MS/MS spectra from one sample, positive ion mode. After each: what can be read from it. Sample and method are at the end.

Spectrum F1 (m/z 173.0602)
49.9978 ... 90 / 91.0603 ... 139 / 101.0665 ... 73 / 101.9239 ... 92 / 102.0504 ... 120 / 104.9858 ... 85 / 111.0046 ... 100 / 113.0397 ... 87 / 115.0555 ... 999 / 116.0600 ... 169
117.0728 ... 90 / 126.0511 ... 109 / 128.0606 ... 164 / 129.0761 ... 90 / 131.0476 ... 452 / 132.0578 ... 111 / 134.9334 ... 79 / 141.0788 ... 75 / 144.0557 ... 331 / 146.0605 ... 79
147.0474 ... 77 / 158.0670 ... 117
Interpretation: Best ion formula, uncertain: C11H9O2+. May be an in-source fragment. tR 177 s.

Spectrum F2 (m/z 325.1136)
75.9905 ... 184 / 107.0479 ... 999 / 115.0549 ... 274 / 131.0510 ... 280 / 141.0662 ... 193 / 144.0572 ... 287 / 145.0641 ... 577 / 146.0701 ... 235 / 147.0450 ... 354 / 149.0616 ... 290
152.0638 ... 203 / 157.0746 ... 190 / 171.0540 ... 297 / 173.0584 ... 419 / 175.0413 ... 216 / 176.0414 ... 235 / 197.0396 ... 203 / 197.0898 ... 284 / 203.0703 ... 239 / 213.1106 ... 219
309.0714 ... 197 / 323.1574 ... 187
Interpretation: By mass alone: 115.0549 C9H7+. tR 178 s.

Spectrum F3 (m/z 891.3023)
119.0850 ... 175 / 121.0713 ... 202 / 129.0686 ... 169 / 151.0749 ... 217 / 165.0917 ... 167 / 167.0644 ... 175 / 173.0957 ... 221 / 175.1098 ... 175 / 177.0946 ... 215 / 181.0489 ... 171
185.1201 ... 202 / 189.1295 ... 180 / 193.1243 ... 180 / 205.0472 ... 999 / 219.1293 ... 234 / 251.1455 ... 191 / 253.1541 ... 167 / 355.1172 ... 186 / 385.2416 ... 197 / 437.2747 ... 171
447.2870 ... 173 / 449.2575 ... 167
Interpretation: By mass alone: 165.0917 C10H13O2+, 119.0850 C9H11+. tR 249 s.

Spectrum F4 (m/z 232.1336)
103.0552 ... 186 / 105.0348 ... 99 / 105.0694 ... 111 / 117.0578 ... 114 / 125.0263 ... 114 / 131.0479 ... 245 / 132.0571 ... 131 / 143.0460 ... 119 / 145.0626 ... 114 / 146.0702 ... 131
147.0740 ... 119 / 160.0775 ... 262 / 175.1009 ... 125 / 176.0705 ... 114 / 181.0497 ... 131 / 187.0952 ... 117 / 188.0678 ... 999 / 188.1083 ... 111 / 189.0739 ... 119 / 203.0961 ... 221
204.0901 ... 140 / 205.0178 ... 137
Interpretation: Best ion formula, uncertain: C14H18NO2+. The call may need more than this one scan. Much of the strong signal is not assigned to this ion. tR 299 s.

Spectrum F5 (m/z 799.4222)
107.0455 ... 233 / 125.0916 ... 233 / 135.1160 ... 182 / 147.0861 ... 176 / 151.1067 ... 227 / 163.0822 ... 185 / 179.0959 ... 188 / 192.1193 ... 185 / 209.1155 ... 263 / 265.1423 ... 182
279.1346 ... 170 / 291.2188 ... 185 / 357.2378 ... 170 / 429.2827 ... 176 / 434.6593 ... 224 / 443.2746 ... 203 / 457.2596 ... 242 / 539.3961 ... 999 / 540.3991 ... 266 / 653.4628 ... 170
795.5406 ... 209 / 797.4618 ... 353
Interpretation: By mass alone: 151.1067 C5H15N2O3+, 135.1160 C10H15+. tR 349 s.

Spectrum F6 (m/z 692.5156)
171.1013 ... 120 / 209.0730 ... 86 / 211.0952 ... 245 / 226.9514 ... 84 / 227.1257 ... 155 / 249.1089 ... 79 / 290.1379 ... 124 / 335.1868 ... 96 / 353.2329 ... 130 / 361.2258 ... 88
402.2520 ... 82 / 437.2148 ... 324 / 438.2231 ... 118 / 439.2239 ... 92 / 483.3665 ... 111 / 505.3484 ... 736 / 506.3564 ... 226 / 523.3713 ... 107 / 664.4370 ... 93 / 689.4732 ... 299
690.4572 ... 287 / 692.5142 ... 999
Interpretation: Unknown. tR 458 s.

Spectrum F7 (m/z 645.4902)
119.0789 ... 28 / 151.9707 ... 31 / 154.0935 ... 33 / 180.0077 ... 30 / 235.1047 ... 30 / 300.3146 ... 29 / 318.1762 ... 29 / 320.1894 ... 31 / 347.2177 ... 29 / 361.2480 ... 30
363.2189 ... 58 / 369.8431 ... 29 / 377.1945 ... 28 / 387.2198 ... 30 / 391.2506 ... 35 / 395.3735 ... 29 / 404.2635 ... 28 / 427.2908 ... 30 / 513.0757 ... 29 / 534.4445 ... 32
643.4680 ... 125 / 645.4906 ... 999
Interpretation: No annotation. tR 481 s.

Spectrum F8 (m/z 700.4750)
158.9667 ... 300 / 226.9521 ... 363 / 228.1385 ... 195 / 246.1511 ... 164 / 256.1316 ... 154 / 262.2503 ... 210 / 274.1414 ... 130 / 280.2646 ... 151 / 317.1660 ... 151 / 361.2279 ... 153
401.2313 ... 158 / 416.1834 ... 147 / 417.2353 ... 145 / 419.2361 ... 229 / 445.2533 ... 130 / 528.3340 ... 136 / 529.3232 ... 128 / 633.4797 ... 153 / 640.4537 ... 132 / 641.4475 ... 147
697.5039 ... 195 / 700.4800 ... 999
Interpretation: Neutral losses: C2H4O2 to 640.4537. tR 499 s.

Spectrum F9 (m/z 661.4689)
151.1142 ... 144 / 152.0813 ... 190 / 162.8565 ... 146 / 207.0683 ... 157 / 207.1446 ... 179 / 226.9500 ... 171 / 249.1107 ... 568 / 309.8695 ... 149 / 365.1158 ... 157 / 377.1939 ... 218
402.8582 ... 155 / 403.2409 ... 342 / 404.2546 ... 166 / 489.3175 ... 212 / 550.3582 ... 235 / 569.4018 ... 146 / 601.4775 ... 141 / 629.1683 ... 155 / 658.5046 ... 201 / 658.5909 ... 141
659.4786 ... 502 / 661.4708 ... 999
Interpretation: By mass alone: 152.0813 C7H10N3O+. tR 539 s.

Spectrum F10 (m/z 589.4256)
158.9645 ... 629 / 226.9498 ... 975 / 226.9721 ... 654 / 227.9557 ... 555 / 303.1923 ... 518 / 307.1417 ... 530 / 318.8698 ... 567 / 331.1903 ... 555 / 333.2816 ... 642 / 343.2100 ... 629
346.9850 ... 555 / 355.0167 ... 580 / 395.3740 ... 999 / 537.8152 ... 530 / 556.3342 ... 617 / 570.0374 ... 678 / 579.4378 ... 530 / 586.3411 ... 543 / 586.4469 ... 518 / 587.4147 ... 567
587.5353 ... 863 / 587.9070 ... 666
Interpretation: Best ion formula, uncertain: C39H57O4+. tR 544 s.

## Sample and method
Species named by the depositors: Homo sapiens
MS platform: maXis
Preparation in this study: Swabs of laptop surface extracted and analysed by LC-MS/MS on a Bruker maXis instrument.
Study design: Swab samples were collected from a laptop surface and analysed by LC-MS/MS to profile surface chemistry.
Setting: laptop surface
Material: laptop surface swab
Dataset: laptop v3
Repository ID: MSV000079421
